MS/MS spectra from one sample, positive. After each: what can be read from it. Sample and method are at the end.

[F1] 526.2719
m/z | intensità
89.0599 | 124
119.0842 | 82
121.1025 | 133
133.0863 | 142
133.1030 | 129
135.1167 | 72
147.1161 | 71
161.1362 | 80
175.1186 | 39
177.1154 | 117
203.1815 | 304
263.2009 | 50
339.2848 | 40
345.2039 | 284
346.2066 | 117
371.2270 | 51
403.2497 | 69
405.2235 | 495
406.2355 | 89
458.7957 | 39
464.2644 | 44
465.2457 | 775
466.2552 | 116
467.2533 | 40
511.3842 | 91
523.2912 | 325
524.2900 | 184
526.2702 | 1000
Small ions: 147.1161 C11H15+, 135.1167 C10H15+, 89.0599 C4H9O2+. No formula scored well. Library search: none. Retention 351 s.

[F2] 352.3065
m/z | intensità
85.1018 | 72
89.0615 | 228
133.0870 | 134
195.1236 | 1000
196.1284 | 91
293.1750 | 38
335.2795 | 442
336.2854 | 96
Ion formula probably C18H42NO5+. A better scan would help confirm this. Retention 351 s.

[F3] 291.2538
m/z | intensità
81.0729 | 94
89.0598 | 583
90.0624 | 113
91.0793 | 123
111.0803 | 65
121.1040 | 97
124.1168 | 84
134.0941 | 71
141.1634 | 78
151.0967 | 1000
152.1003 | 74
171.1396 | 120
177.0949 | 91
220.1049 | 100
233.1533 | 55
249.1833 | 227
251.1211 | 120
C16H35O4+; most likely C16H34O4 as [M+H]+. No structure assigned. A better scan would help confirm this. Retention 351 s.
Peaks: 111.0803 C7H11O+; 141.1634 C10H21+; 151.0967 C6H15O4+
Candidates for C16H34O4 [M+H]+, with the chance of each: 0.24 2-[2-(2-decoxyethoxy)ethoxy]ethanol, CCCCCCCCCCOCCOCCOCCO; 0.76 none of these

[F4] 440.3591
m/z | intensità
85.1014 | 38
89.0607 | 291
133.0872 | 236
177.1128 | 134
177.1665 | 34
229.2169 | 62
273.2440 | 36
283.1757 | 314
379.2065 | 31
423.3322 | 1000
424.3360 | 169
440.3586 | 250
Tentatively CCCCCCCCCCOCCOCCOCCOCCOCCOCCO or a related isomer (C22H46O7, [M+NH4]+). Likely class: Organooxygen compounds. Retention 354 s.
Peaks: 229.2169 C14H29O2+; 283.1757 C12H27O7+; 423.3322 C22H47O7+; 440.3586 C22H50NO7+ (precursor)
Candidates for C22H46O7 [M+NH4]+, with the chance of each: 0.62 CCCCCCCCCCOCCOCCOCCOCCOCCOCCO; 0.05 CC(C)CCCCCCCOCCOCCOCCOCCOCCOCCO; 0.03 CCCCCC(CCC)COCCOCCOCCOCCOCCOCCO; 0.30 none of these

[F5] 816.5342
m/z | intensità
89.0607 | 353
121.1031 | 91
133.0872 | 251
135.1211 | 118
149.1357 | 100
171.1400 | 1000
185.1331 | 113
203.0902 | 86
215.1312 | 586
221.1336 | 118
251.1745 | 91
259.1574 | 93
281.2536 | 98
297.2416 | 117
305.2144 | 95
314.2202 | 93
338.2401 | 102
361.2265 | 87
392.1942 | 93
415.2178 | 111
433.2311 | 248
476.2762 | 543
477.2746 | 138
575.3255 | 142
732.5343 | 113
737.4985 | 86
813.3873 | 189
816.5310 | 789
Ion formula C39H78NO16+; adduct and structure open. A better scan would help confirm this. Retention 350 s.

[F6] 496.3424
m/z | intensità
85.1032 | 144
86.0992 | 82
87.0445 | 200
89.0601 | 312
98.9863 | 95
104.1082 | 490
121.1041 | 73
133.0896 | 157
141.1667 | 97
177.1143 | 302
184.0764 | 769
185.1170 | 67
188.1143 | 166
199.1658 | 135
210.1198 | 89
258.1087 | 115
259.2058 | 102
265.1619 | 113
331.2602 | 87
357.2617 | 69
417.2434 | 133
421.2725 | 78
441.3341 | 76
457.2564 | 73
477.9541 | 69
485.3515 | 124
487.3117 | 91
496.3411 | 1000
Ion formula C24H51NO7P+; adduct and structure open. A better scan would help confirm this. Retention 350 s.
Peaks: 87.0445 C4H7O2+; 184.0764 C12H10NO+; 185.1170 C10H17O3+; 258.1087 C8H21NO6P+; 259.2058 C18H27O+; 421.2725 C21H42O6P+; 441.3341 C22H50O6P+; 496.3411 C24H51NO7P+ (precursor)

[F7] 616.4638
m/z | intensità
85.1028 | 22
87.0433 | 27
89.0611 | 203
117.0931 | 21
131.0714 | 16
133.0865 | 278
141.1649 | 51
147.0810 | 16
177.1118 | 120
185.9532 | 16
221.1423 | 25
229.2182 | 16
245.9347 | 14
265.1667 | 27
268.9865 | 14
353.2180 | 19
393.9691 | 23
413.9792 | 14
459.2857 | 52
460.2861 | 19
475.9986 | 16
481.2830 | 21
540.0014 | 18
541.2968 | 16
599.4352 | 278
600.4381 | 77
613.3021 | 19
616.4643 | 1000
C30H66NO11+; most likely C30H62O11 as [M+NH4]+. No structure assigned. A better scan would help confirm this. Retention 352 s.
Peaks: 87.0433 C4H7O2+; 147.0810 C10H11O+; 599.4352 C30H63O11+; 616.4643 C30H66NO11+ (precursor)
Candidates for C30H62O11 [M+NH4]+, with the chance of each: 0.13 CCCCCCCCCCOCCOCCOCCOCCOCCOCCOCCOCCOCCOCCO; 0.87 none of these

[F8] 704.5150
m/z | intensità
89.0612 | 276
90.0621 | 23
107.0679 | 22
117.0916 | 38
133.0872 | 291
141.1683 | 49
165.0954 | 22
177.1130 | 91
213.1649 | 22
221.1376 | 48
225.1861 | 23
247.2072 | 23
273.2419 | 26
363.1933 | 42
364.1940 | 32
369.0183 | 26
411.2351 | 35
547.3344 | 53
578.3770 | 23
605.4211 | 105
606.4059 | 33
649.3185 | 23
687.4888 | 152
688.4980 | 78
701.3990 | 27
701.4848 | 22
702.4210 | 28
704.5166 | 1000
Ion formula probably C34H74NO13+. A better scan would help confirm this. Retention 352 s.

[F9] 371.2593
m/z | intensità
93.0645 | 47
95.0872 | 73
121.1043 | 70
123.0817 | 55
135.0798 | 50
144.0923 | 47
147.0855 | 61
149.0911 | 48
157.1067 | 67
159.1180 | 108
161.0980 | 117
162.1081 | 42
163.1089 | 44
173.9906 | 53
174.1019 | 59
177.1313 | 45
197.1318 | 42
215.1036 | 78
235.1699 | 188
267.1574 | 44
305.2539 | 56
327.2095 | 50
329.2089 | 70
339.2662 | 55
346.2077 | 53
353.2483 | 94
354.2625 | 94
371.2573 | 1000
Ion formula probably C24H35O3+. Retention 349 s.

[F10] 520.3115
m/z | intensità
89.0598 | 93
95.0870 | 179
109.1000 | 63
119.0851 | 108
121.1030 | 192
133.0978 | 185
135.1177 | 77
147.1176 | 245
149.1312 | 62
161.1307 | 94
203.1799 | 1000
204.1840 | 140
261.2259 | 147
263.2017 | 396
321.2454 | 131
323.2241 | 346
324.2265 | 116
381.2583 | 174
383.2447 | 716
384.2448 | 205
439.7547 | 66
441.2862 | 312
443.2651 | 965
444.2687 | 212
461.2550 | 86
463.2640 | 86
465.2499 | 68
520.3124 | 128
Ion formula C25H46NO10+; adduct and structure open. A better scan would help confirm this. Retention 349 s.
Peaks: 89.0598 C4H9O2+; 109.1000 C8H13+; 119.0851 C9H11+; 149.1312 C11H17+; 203.1799 C15H23+; 263.2017 C17H27O2+; 321.2454 C23H31N+•; 323.2241 C22H29NO+•; 383.2447 C24H33NO3+•; 441.2862 C24H41O7+; 443.2651 C23H39O8+; 520.3124 C25H46NO10+ (precursor)

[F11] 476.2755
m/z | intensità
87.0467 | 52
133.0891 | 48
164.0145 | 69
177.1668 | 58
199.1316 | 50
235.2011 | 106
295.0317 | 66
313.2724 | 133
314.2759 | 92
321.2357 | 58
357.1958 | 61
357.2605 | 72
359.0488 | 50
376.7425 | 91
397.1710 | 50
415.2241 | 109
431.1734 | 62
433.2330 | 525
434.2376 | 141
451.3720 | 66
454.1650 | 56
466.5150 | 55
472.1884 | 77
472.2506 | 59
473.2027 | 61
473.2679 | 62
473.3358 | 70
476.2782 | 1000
No formula scored well. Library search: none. Retention 348 s.

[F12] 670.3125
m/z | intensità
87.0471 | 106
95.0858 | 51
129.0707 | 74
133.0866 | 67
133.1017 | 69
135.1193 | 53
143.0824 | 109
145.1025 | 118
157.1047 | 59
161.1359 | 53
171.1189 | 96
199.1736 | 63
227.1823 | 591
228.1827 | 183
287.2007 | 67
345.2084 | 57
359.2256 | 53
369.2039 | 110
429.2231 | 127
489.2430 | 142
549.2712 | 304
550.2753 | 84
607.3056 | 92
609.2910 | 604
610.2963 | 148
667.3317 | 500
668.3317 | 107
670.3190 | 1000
Ion formula probably C31H50NaO14+. The selected precursor is its M+1 isotope peak. Retention 346 s.

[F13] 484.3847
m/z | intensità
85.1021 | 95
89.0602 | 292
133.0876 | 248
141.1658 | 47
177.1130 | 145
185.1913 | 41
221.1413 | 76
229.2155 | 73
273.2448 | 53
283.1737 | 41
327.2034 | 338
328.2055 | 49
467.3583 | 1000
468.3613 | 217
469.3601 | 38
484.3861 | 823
Ion formula probably C24H54NO8+. A better scan would help confirm this. Retention 354 s.
Peaks: 89.0602 C4H9O2+; 229.2155 C14H29O2+; 283.1737 C12H27O7+; 467.3583 C24H51O8+; 484.3861 C24H54NO8+ (precursor)

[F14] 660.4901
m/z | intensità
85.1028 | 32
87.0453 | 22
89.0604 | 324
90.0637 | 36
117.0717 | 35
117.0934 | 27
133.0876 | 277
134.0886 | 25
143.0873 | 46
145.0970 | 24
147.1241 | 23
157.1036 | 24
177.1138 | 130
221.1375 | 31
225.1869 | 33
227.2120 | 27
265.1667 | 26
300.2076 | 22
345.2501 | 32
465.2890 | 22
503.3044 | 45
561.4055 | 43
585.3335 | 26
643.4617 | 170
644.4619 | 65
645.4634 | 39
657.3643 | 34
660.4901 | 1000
Ion formula probably C32H70NO12+. Likely class: Organooxygen compounds. Retention 352 s.
Peaks: 89.0604 C4H9O2+; 221.1375 C10H21O5+; 503.3044 C22H47O12+; 643.4617 C32H67O12+; 660.4901 C32H70NO12+ (precursor)

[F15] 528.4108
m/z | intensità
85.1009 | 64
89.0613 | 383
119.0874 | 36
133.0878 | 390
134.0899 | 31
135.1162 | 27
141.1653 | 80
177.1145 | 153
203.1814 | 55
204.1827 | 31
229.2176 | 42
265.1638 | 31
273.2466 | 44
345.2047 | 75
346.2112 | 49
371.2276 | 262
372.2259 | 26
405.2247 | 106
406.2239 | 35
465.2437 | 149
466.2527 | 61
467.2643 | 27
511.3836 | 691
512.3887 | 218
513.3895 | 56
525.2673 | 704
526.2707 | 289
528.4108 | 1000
Ion formula C26H58NO9+; adduct and structure open. Retention 352 s.

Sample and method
Species: Homo sapiens
MS platform: maXis
Preparation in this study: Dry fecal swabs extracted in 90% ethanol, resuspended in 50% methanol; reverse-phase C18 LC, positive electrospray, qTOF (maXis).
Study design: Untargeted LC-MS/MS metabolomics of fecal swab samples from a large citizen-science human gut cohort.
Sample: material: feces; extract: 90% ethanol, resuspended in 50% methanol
Data set: AmericanGut3K dataset
Tags: Fecal
